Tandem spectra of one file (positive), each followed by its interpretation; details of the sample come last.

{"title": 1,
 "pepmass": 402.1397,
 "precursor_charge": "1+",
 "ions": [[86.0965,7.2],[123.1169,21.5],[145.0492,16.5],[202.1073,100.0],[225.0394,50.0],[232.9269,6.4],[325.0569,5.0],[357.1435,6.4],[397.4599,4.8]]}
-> Ranked ion formulas (unconfirmed): C17H24NO10+ 0.69. Assuming C17H24NO10+: main product ions: 325.0569 C14H13O9+, 225.0394 C10H9O6+, 202.1073 C9H16NO4+, 145.0492 C6H9O4+, 123.1169 C9H15+. Elutes at 1.6 min.

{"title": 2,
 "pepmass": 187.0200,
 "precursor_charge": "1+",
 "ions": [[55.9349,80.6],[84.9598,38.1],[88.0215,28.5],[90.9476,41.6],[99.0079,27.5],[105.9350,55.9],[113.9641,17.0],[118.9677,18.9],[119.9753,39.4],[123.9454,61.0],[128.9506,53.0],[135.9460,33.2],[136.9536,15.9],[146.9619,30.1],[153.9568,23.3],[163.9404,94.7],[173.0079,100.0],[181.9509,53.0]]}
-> Reads as inorganic or metal-containing ion. (p = 0.65). Elutes at 1.1 min.

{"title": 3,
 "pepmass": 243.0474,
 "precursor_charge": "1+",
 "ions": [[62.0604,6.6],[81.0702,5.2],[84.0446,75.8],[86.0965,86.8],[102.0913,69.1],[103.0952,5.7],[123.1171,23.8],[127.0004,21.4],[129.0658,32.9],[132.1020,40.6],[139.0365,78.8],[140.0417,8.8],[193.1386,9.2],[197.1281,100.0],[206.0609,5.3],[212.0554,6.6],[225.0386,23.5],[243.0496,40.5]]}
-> Fragments with one fitting formula: 84.0446 C4H6NO+, 62.0604 C2H8NO+. Elutes at 1.7 min.

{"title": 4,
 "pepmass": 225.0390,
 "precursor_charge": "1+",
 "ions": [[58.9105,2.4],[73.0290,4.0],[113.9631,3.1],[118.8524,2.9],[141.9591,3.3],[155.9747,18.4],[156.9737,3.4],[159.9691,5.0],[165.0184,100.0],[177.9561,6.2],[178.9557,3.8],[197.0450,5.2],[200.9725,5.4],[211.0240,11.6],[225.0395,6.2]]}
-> Tentative composition C10H9O6+. This ion alone may not settle the call. (p = 0.63). Elutes at 1.1 min.
Fragment ions: 73.0290: C3H5O2+ (C7H4O4 lost); 165.0184: C8H5O4+ (C2H4O2 lost); 197.0450: C9H9O5+ (CO lost); 211.0240: C9H7O6+ (CH2 lost); 225.0395: C10H9O6+ (precursor)

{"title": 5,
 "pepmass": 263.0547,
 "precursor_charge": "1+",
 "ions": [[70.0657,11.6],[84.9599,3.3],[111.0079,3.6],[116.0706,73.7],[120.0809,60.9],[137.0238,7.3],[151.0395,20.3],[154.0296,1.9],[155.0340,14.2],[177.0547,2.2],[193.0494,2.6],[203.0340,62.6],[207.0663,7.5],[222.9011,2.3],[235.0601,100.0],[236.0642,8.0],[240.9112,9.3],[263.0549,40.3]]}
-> Neutral losses: CO to 235.0601, C2H4O2 to 203.0340. Fragments with one fitting formula: 116.0706 C5H10NO2+, 70.0657 C4H8N+. Elutes at 1.8 min.

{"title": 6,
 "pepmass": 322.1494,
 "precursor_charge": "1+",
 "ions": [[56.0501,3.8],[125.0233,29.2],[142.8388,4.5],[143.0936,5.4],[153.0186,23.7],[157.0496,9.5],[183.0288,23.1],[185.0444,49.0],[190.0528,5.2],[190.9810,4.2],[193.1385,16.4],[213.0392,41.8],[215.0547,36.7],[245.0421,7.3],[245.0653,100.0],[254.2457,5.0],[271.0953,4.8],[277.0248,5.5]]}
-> Ion C13H24NO8+, likely [M+NH4]+ of C13H20O8; structure open. Much of the strong signal is not assigned to this ion. Elutes at 1.7 min.

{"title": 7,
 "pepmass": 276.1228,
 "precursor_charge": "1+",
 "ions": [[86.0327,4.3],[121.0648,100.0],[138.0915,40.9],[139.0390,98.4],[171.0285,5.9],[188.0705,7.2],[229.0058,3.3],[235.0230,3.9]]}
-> Ion C15H18NO4+, likely [M+H]+ of C15H17NO4; structure open. (p = 0.90). Elutes at 1.5 min.
Fragment ions: 121.0648: C8H9O+ (C7H9NO3 lost); 138.0915: C8H12NO+ (C7H6O3 lost); 139.0390: C7H7O3+ (C8H11NO lost); 188.0705: C11H10NO2+ (C4H8O2 lost)

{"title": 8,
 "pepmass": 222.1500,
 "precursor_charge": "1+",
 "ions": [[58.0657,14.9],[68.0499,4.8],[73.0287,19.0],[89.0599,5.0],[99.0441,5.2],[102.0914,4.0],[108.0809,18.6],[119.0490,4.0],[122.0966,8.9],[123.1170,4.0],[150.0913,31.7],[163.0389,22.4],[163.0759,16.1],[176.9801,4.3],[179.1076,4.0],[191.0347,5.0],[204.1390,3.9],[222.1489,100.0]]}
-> Tentative composition C13H20NO2+. (p = 0.59). Elutes at 1.7 min.
Fragment ions: 58.0657: C3H8N+ (C10H12O2 lost); 68.0499: C4H6N+ (C9H14O2 lost); 73.0287: C3H5O2+ (C10H15N lost); 99.0441: C5H7O2+ (C8H13N lost); 102.0914: C5H12NO+ (C8H8O lost); 108.0809: C7H10N+ (C6H10O2 lost); 119.0490: C8H7O+ (C5H13NO lost); 122.0966: C8H12N+ (C5H8O2 lost); 123.1170: C9H15+ (C4H5NO2 lost); 150.0913: C9H12NO+ (C4H8O lost); 163.0759: C10H11O2+ (C3H9N lost); 179.1076: C11H15O2+ (C2H5N lost); 204.1390: C13H18NO+ (H2O lost); 222.1489: C13H20NO2+ (precursor)

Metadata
Source given for the study: environmental samples
Acquired on: Q Exactive
Preparation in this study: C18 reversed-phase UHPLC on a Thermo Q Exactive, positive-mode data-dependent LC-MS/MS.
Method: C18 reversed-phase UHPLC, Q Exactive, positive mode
Title: EMP 500 Metabolomics
Tags: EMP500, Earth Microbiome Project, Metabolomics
